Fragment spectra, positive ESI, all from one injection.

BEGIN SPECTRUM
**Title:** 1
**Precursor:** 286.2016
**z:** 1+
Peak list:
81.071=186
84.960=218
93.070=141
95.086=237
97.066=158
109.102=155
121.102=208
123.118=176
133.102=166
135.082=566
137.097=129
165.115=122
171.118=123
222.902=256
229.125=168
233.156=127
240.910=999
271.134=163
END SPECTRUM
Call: Tentative composition C15H28NO4+. Some main peaks are unassigned, so the spectrum may be mixed. Observed at 192 s.

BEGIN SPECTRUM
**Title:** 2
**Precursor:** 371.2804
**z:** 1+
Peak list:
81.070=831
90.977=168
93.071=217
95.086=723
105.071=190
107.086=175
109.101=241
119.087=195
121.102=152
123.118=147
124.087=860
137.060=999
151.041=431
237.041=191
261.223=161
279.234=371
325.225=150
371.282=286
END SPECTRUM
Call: Low-mass fragments fit 121.102 C9H13+, 109.101 C8H13+, 107.086 C8H11+, 105.071 C8H9+, 95.086 C7H11+, 93.071 C7H9+, 81.070 C6H9+. Observed at 211 s.

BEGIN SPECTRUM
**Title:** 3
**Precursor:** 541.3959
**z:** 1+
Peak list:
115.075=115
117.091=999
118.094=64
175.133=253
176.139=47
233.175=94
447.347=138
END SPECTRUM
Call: [M+H]+ of C27H56O10; best candidate, uncertain: PPG (9), CC(O)COC(C)COC(C)COC(C)COC(C)COC(C)COC(C)COC(C)COC(C)CO. Likely class: Organooxygen compounds. (p = 0.67). Observed at 249 s.
Annotated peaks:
  233.175 C12H25O4+
  175.133 C9H19O3+
  117.091 C6H13O2+
  115.075 C6H11O2+
Candidates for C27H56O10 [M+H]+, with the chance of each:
  PPG (9), CC(O)COC(C)COC(C)COC(C)COC(C)COC(C)COC(C)COC(C)COC(C)CO (67%)
  other (33%)

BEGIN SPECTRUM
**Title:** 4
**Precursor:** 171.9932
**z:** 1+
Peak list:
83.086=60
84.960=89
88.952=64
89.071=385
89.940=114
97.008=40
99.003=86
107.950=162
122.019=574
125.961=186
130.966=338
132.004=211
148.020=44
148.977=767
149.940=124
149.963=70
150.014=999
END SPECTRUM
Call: Reads as iron adduct ion (FeC4H8N2O2+). (p = 0.87). Observed at 85 s.

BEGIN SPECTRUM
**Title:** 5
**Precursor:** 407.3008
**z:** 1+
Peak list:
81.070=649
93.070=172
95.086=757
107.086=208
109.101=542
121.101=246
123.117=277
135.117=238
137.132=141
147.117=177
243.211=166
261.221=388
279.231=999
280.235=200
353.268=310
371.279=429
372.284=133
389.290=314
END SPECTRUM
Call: A weak lead: MG 18:0;O3, C21H42O7, [M+H]+. (p = 0.51). Observed at 211 s.
Annotated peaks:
  389.290 C21H41O6+ (H2O lost)
  371.279 C21H39O5+ (2 H2O lost)
  353.268 C21H37O4+ (3 H2O lost)
  279.231 C18H31O2+ (C3H12O5 lost)
  261.221 C18H29O+ (C3H14O6 lost)
  243.211 C18H27+ (C3H16O7 lost)
  147.117 C11H15+
  137.132 C10H17+
  135.117 C10H15+
  123.117 C9H15+
  121.101 C9H13+
  109.101 C8H13+
  107.086 C8H11+
  95.086 C7H11+
  93.070 C7H9+
  81.070 C6H9+

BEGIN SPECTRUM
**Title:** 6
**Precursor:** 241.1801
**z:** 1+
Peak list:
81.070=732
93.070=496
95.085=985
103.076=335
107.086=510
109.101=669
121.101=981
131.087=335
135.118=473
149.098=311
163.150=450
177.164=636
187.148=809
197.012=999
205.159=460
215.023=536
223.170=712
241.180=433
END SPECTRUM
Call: The ion is C14H25O3+. (p = 1.00). Observed at 165 s.
Annotated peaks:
  241.180 C14H25O3+ (precursor)
  223.170 C14H23O2+ (H2O lost)
  205.159 C14H21O+ (2 H2O lost)
  187.148 C14H19+ (3 H2O lost)
  177.164 C13H21+ (CH2O2 + H2O lost)
  121.101 C9H13+ (C5H12O3 lost)
  109.101 C8H13+ (C6H12O3 lost)
  107.086 C8H11+ (C6H14O3 lost)
  95.085 C7H11+ (C7H14O3 lost)
  93.070 C7H9+ (C7H16O3 lost)
  81.070 C6H9+ (C8H16O3 lost)

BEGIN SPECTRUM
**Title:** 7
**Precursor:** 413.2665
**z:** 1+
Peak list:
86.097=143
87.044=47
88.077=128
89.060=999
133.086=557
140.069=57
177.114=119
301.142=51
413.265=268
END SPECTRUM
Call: Low-mass fragments fit 89.060 C4H9O2+, 88.077 C4H10NO+, 86.097 C5H12N+. Observed at 124 s.

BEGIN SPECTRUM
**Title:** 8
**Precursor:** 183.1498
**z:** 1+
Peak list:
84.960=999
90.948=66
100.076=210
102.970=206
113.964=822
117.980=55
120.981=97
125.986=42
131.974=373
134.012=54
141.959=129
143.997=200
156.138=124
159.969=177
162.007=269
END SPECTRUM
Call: The ion is C10H19N2O+. A better scan would help confirm this. Some main peaks are unassigned, so the spectrum may be mixed. Observed at 183 s.

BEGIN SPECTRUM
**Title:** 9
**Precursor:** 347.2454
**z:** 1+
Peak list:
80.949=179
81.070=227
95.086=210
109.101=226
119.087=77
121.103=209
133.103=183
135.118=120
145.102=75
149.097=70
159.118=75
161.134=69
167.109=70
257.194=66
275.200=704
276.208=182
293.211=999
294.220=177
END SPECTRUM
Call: C18H35O6+; most likely C18H34O6 as [M+H]+. No structure assigned. (p = 0.96). Observed at 220 s.
Annotated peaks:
  294.220 C18H30O3+•
  293.211 C18H29O3+ (3 H2O lost)
  276.208 C18H28O2+•
  275.200 C18H27O2+ (H8O4 lost)
  149.097 C10H13O+ (C8H22O5 lost)
  145.102 C11H13+
  109.101 C8H13+
  95.086 C7H11+
  81.070 C6H9+
Candidates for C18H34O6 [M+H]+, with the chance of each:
  Phloionic acid, O=C(O)CCCCCCCC(O)C(O)CCCCCCCC(=O)O (30%)
  other (70%)

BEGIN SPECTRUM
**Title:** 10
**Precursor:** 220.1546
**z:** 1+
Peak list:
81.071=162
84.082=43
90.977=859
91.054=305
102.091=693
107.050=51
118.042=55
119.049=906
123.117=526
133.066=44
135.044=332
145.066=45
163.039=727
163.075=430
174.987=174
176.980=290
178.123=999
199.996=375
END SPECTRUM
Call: Tentative composition C10H22NO4+. Another ion of the same compound would help confirm this. Some main peaks are unassigned, so the spectrum may be mixed. Observed at 98 s.

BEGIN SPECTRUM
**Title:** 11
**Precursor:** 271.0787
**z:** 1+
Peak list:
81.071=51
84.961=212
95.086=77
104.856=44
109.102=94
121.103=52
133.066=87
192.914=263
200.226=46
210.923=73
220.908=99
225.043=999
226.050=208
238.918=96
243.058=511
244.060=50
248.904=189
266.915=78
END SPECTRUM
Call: Unknown. Observed at 219 s.

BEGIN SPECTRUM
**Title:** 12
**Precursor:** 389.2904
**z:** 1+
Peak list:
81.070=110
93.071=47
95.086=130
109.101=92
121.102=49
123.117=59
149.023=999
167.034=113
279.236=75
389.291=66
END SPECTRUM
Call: The ion is C21H41O6+. Another ion of the same compound would help confirm this. Observed at 211 s.

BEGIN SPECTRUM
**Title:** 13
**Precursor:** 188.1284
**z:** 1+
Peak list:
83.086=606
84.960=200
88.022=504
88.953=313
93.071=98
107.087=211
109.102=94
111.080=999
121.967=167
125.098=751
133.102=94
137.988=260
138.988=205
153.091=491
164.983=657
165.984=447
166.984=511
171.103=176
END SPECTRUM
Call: The ion is C9H18NO3+. A better scan would help confirm this. Observed at 125 s.

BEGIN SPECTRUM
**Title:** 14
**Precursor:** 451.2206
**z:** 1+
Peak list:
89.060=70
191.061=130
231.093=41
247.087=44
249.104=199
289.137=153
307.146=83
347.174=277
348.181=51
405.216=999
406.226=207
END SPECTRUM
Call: Losses from the precursor: CH2O2 to 405.216. Low-mass fragments fit 89.060 C4H9O2+. Observed at 192 s.

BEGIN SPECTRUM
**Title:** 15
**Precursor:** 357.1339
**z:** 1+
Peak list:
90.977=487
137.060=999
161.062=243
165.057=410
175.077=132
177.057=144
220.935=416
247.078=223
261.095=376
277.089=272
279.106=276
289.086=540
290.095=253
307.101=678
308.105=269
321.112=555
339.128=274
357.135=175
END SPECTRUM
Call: Losses from the precursor: 2 H2O to 321.112. Observed at 204 s.

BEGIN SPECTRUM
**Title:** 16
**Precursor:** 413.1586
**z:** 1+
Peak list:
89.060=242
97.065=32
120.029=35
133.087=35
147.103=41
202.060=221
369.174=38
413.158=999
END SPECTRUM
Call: Tentative composition C21H26NaO7+. A better scan would help confirm this. (p = 0.68). Observed at 186 s.
Annotated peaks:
  413.158 C21H26NaO7+ (precursor)
  202.060 C10H11NaO3+•
  97.065 C6H9O+
  89.060 C4H9O2+
Candidates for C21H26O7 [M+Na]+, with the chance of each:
  CC=Cc1cc(O)c(OC(C)C(O)c2cc(OC)c(O)c(OC)c2)c(OC)c1 (17%)
  other (83%)

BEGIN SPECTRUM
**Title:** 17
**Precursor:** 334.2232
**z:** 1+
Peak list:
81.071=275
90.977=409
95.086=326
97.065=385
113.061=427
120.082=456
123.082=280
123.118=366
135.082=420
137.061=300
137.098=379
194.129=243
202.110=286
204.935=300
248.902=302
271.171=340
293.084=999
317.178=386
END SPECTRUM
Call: Tentative composition C16H32NO6+. The call may need more than this one scan. Observed at 200 s.

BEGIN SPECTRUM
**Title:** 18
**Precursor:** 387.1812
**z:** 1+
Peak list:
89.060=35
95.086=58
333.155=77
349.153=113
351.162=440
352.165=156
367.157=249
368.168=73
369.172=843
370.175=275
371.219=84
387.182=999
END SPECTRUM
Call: Losses from the precursor: H2O to 369.172, 2 H2O to 351.162. Low-mass fragments fit 95.086 C7H11+. Observed at 222 s.

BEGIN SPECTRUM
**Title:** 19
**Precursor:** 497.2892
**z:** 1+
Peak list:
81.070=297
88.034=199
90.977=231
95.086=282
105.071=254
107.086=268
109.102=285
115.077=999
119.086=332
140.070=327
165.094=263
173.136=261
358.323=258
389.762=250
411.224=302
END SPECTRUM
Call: Low-mass fragments fit 119.086 C9H11+, 107.086 C8H11+, 95.086 C7H11+, 81.070 C6H9+. Observed at 248 s.

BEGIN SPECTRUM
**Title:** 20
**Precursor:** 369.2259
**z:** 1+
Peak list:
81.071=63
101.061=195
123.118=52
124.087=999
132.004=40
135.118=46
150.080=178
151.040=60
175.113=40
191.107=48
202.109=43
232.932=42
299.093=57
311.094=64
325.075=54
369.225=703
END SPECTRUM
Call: The ion is C18H34NaO6+. Another ion of the same compound would help confirm this. Observed at 220 s.

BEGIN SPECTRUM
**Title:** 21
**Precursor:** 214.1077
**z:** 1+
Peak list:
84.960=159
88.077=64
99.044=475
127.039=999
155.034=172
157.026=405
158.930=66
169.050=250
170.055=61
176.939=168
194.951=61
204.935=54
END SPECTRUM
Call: The ion is C10H16NO4+. A better scan would help confirm this. (p = 0.97). Observed at 84 s.
Annotated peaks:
  169.050 C8H9O4+ (C2H7N lost)
  155.034 C7H7O4+ (C3H9N lost)
  127.039 C6H7O3+ (C4H9NO lost)
  99.044 C5H7O2+ (C5H9NO2 lost)
  88.077 C4H10NO+ (C6H6O3 lost)

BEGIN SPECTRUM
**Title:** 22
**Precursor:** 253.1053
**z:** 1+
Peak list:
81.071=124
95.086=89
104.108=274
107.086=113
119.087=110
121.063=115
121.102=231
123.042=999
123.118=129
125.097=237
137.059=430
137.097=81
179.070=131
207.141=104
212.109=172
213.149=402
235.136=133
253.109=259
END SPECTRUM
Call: Losses from the precursor: C5H8O4 to 121.063. Low-mass fragments fit 123.118 C9H15+, 121.102 C9H13+, 107.086 C8H11+, 104.108 C5H14NO+, 95.086 C7H11+, 81.071 C6H9+. Observed at 205 s.

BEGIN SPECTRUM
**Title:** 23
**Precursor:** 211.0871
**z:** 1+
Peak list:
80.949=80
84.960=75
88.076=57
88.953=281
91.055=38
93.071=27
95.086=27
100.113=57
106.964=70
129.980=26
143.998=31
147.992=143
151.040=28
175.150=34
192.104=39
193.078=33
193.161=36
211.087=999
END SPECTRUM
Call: Tentative composition C13H11N2O+. The call may need more than this one scan. Observed at 238 s.

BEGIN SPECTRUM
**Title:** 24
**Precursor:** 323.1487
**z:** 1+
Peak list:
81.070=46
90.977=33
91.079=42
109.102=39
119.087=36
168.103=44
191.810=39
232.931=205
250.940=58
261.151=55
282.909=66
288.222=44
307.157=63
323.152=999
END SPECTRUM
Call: Low-mass fragments fit 168.103 C9H14NO2+, 109.102 C8H13+, 81.070 C6H9+. Observed at 186 s.

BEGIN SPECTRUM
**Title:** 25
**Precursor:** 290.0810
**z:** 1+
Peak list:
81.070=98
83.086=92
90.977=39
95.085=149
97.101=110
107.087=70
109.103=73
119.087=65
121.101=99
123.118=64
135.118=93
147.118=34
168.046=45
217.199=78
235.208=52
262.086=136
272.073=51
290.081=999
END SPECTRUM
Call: The ion is C18H12NO3+. A better scan would help confirm this. Observed at 233 s.

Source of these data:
Species: Zea mays with Bacillus subtilis
Mass spectrometer: Q-Exactive
Preparation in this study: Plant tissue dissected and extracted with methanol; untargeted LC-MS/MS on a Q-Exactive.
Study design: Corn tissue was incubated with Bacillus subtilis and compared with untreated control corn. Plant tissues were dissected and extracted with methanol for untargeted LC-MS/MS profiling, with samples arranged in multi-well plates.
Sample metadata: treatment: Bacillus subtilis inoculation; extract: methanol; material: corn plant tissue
Project: Corn-Bacillus Interaction V
MassIVE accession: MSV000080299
